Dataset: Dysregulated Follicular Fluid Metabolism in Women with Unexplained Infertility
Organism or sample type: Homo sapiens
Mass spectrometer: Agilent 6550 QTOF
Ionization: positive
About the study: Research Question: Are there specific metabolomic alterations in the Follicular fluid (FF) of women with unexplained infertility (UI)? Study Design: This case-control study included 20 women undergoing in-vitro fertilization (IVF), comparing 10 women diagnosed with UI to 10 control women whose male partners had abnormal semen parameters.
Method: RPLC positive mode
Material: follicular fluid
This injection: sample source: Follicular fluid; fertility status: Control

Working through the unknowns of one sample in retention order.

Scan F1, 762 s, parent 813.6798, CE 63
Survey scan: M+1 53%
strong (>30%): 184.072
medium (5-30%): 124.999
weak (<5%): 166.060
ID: Probably SM 42:2;O2, C47H93N2O6P, as [M+H]+.
Annotated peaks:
m/z 184.072 C5H15NO4P+
m/z 124.999 C2H6O4P+

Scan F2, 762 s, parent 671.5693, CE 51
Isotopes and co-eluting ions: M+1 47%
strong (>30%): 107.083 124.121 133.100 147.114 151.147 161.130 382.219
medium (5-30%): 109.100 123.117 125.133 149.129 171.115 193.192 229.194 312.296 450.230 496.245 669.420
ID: Composition C45H76NaO2+; not identified further. Likely class: Steroids and steroid derivatives. This ion alone may not settle the call.
Annotated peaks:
m/z 229.194 C17H25+
m/z 171.115 C13H15+
m/z 151.147 C11H19+
m/z 133.100 C10H13+
m/z 109.100 C8H13+

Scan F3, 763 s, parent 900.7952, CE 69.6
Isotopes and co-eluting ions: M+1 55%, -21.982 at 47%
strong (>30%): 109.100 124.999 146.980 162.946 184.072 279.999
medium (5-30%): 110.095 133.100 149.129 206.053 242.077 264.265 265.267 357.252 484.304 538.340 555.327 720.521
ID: Low-mass fragments fit 133.100 C10H13+, 110.095 C7H12N+, 109.100 C8H13+.

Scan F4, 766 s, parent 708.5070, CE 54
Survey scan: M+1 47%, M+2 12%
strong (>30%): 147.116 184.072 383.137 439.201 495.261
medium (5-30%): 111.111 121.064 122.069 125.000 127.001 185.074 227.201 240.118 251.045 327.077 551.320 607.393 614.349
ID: Low-mass fragments fit 147.116 C11H15+, 121.064 C8H9O+.

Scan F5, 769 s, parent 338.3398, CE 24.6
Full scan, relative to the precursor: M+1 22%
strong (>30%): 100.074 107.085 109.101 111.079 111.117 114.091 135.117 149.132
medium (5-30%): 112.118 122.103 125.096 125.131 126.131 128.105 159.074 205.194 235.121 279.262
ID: A weak lead: FA 22:1 amide, C22H43NO, [M+H]+.
Annotated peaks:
m/z 149.132 C11H17+
m/z 135.117 C10H15+
m/z 128.105 C7H14NO+
m/z 114.091 C6H12NO+
m/z 111.079 C7H11O+
m/z 109.101 C8H13+
m/z 107.085 C8H11+
m/z 100.074 C5H10NO+

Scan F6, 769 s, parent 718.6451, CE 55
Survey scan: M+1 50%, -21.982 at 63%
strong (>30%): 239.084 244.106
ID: Best ion formula, uncertain: C49H84NO2+. This scan alone may not settle the call.

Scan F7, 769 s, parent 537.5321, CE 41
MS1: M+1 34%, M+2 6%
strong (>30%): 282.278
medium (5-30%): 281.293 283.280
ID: Tentatively N-[2-(hexadecanoylamino)ethyl]hexadecanamide, CCCCCCCCCCCCCCCC(=O)NCCNC(=O)CCCCCCCCCCCCCCC or a related isomer (C34H68N2O2, [M+H]+).
Annotated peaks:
m/z 282.278 C18H36NO+
m/z 281.293 C18H37N2+
Candidates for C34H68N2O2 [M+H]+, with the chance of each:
N-[2-(hexadecanoylamino)ethyl]hexadecanamide, CCCCCCCCCCCCCCCC(=O)NCCNC(=O)CCCCCCCCCCCCCCC (0.67)
2-hexyl-N-[2-(2-hexyldecanoylamino)ethyl]decanamide, CCCCCCCCC(CCCCCC)C(=O)NCCNC(=O)C(CCCCCC)CCCCCCCC (0.03)
something else (0.30)

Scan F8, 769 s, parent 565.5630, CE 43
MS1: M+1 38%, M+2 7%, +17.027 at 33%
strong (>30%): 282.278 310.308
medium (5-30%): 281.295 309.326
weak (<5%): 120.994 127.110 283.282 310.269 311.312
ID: Likely N-[2-(hexadecanoylamino)ethyl]octadecanamide, CCCCCCCCCCCCCCCCCC(=O)NCCNC(=O)CCCCCCCCCCCCCCC or a close isomer (C36H72N2O2, [M+H]+).
Annotated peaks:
m/z 310.308 C20H40NO+
m/z 309.326 C20H41N2+
m/z 282.278 C18H36NO+
Candidates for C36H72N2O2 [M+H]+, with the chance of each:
N-[2-(hexadecanoylamino)ethyl]octadecanamide, CCCCCCCCCCCCCCCCCC(=O)NCCNC(=O)CCCCCCCCCCCCCCC (0.72)
something else (0.28)

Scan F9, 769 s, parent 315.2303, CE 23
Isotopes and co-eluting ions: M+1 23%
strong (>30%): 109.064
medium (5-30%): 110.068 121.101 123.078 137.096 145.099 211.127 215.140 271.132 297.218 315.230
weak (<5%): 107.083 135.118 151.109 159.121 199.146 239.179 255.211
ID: Composition C21H31O2+; not identified further. This scan alone may not settle the call.
Annotated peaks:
m/z 315.230 C21H31O2+ precursor
m/z 297.218 C21H29O+
m/z 239.179 C18H23+
m/z 199.146 C15H19+
m/z 145.099 C11H13+
m/z 137.096 C9H13O+
m/z 109.064 C7H9O+

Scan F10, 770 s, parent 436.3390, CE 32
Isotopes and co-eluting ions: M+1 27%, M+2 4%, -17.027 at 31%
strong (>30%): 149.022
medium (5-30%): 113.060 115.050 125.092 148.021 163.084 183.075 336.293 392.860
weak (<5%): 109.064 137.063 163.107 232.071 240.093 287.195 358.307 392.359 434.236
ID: Best ion formula, uncertain: C26H46NO4+.
Annotated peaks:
m/z 358.307 C24H40NO+
m/z 149.022 C8H5O3+
m/z 109.064 C7H9O+

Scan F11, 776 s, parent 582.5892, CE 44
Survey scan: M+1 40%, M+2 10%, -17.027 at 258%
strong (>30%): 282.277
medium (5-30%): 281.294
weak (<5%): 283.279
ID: Best ion formula, uncertain: C36H76N3O2+.
Annotated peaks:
m/z 282.277 C18H36NO+
m/z 281.294 C18H37N2+
Candidates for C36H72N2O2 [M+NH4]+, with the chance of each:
N-[2-(hexadecanoylamino)ethyl]octadecanamide, CCCCCCCCCCCCCCCCCC(=O)NCCNC(=O)CCCCCCCCCCCCCCC (0.43)
something else (0.57)

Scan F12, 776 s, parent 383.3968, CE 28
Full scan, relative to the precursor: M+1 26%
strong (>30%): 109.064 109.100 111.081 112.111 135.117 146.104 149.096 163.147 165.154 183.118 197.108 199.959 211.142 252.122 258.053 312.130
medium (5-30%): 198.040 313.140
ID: Low-mass fragments fit 163.147 C12H19+, 135.117 C10H15+, 112.111 C7H14N+, 109.100 C8H13+.

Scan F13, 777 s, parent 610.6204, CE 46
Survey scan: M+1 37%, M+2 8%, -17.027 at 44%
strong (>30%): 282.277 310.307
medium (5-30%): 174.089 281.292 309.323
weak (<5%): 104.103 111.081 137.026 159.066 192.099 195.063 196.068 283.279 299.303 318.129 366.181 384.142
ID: Tentative formulas, best first: C38H80N3O2+, score 0.63. The first would be C38H79N3O2 as [M+H]+. Under C38H80N3O2+: assigned ions: 310.307 C20H40NO+, 309.323 C20H41N2+, 282.277 C18H36NO+, 111.081 C7H11O+.

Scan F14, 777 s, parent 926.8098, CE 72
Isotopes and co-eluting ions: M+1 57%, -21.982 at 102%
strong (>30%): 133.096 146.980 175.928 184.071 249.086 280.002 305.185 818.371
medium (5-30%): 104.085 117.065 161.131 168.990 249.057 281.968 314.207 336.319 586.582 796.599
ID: Low-mass fragments fit 161.131 C12H17+, 133.096 C5H13N2O2+, 117.065 C4H9N2O2+.

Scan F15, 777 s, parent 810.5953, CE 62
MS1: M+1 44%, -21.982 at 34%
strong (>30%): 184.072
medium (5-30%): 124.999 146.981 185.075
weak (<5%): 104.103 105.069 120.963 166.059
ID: C46H85NO8P+; most likely C46H84NO8P as [M+H]+. No structure assigned. Likely class: Glycerophospholipids.
Annotated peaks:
m/z 184.072 C5H15NO4P+
m/z 124.999 C2H6O4P+
m/z 105.069 C8H9+
